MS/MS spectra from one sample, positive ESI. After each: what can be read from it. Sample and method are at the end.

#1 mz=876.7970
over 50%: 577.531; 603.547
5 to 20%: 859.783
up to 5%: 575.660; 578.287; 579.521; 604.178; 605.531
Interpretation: The ion is C55H106NO6+. A better scan would help confirm this. It comes off at 28.3 min.

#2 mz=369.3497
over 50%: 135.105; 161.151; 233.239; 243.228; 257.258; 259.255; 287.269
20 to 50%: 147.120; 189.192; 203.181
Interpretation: Tentative composition C27H45+. A better scan would help confirm this. Some main peaks are unassigned, so the spectrum may be mixed. It comes off at 28.7 min.

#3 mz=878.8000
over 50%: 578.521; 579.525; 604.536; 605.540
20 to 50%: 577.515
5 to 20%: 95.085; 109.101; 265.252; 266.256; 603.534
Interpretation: Small ions: 109.101 C8H13+, 95.085 C7H11+. It comes off at 28.3 min.

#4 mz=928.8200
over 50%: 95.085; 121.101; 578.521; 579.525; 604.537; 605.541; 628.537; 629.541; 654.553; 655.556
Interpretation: Tentative composition C59H108NO6+. The selected precursor is its M+2 isotope peak. It comes off at 28.0 min.

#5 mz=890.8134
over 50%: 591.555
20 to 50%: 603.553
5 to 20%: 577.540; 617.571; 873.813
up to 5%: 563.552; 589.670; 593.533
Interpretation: Tentative composition C56H108NO6+. It comes off at 28.4 min.

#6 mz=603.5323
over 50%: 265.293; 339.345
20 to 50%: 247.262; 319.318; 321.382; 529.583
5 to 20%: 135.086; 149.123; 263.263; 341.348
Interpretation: The ion is C39H71O4+. A better scan would help confirm this. It comes off at 28.3 min.

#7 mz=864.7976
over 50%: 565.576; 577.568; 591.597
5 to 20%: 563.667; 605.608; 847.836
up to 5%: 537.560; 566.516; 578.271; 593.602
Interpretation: The ion is C54H106NO6+. A better scan would help confirm this. It comes off at 28.4 min.

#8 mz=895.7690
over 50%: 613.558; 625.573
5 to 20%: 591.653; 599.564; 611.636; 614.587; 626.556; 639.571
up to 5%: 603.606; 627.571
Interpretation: The ion is C56H104NaO6+. A better scan would help confirm this. It comes off at 28.5 min.

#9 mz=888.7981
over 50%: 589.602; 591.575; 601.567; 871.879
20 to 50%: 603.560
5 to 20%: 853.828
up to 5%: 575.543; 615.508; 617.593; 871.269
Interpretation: Tentative composition C56H106NO6+. It comes off at 27.9 min.

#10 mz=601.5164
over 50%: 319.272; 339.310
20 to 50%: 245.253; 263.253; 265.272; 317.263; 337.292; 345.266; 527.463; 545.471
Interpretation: Tentative composition C39H69O4+. A better scan would help confirm this. It comes off at 27.9 min.

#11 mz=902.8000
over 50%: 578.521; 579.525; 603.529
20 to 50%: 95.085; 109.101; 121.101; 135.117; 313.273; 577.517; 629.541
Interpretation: Small ions: 135.117 C10H15+, 121.101 C9H13+, 109.101 C8H13+, 95.085 C7H11+. It comes off at 28.1 min.

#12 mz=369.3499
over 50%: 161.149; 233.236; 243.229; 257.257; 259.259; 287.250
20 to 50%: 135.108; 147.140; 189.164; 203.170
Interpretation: Tentative composition C27H45+. A better scan would help confirm this. Some main peaks are unassigned, so the spectrum may be mixed. It comes off at 27.9 min.

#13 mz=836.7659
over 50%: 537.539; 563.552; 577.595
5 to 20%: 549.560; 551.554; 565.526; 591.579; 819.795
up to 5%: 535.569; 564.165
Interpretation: Tentative composition C52H102NO6+. A better scan would help confirm this. It comes off at 28.0 min.

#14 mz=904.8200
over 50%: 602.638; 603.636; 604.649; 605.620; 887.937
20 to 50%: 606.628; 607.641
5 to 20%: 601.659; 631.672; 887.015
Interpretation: The ion is C57H108NO6+. The selected precursor is its M+2 isotope peak. It comes off at 28.4 min.

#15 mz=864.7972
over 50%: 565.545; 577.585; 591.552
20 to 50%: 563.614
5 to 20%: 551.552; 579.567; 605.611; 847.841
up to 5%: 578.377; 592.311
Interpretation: The ion is C54H106NO6+. A better scan would help confirm this. It comes off at 28.5 min.

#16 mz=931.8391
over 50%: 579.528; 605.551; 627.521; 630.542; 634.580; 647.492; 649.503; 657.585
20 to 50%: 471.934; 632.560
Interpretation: Tentative composition C58H111N2O6+. This ion alone may not settle the call. It comes off at 28.5 min.

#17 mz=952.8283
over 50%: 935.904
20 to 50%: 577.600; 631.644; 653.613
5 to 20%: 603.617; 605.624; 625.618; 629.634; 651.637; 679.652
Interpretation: Tentative composition C61H110NO6+. It comes off at 28.1 min.

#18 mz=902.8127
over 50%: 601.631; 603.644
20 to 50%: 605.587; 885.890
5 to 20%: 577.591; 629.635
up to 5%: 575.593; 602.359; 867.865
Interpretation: Likely formula C57H104O6 ([M+NH4]+, ion C57H108NO6+). A better scan would help confirm this. It comes off at 28.4 min.
Peaks: 577.591 C39H77O2+; 603.644 C42H83O+; 605.587 C40H77O3+

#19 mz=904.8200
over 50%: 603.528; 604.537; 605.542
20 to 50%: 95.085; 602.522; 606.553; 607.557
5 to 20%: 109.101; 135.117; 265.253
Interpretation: The ion is C57H108NO6+. The selected precursor is its M+2 isotope peak. It comes off at 28.4 min.

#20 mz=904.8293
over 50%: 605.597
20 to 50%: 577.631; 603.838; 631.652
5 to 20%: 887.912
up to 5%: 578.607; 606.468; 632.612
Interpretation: The ion is C57H110NO6+. A better scan would help confirm this. It comes off at 28.7 min.

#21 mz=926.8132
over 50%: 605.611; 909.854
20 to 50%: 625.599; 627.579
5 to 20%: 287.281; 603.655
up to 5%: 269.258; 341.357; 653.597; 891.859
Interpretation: Tentative composition C59H108NO6+. It comes off at 28.1 min.

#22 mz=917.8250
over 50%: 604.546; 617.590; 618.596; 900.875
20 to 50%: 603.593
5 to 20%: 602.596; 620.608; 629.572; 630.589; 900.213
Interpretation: Tentative composition C57H109N2O6+. This ion alone may not settle the call. It comes off at 28.4 min.

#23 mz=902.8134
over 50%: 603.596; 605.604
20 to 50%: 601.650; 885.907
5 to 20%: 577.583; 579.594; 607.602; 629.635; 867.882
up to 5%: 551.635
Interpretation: Tentative composition C57H108NO6+. A better scan would help confirm this. It comes off at 28.5 min.
Peaks: 607.602 C40H79O3+

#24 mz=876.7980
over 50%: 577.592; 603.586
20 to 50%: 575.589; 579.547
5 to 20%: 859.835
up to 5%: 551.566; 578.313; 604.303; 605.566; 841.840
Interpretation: The ion is C55H106NO6+. A better scan would help confirm this. It comes off at 28.4 min.

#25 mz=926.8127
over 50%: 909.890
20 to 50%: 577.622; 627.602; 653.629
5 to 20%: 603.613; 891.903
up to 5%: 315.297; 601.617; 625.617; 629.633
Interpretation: Tentative composition C59H108NO6+. A better scan would help confirm this. It comes off at 28.0 min.

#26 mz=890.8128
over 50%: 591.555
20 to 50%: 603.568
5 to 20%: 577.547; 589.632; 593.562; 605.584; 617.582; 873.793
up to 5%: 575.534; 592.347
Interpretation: Tentative composition C56H108NO6+. It comes off at 28.5 min.
Peaks: 603.568 C40H75O3+; 605.584 C40H77O3+

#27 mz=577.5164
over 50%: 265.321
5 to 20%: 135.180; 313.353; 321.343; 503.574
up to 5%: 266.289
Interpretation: The ion is C37H69O4+. A better scan would help confirm this. It comes off at 28.2 min.

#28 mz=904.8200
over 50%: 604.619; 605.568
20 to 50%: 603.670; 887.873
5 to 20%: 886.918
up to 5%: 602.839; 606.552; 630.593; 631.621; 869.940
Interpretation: The ion is C57H108NO6+. The selected precursor is its M+2 isotope peak. It comes off at 28.2 min.

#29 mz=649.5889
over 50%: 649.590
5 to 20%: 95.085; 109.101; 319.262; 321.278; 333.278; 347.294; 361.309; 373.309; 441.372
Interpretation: Tentative composition C45H77O2+. It comes off at 28.6 min.
Peaks: 95.085 C7H11+; 109.101 C8H13+; 319.262 C21H35O2+; 321.278 C21H37O2+; 333.278 C22H37O2+; 347.294 C23H39O2+; 361.309 C24H41O2+; 373.309 C25H41O2+; 441.372 C30H49O2+; 649.590 C45H77O2+ precursor

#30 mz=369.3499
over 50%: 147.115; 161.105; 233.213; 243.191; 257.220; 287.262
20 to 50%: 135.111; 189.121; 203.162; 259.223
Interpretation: Tentative composition C27H45+. A better scan would help confirm this. Some main peaks are unassigned, so the spectrum may be mixed. It comes off at 28.4 min.

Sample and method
Sample origin: Homo sapiens
MS platform: LTQ Velos ETD
Method: LC-MS/MS lipidomics positive mode
Material: blood plasma
Clinical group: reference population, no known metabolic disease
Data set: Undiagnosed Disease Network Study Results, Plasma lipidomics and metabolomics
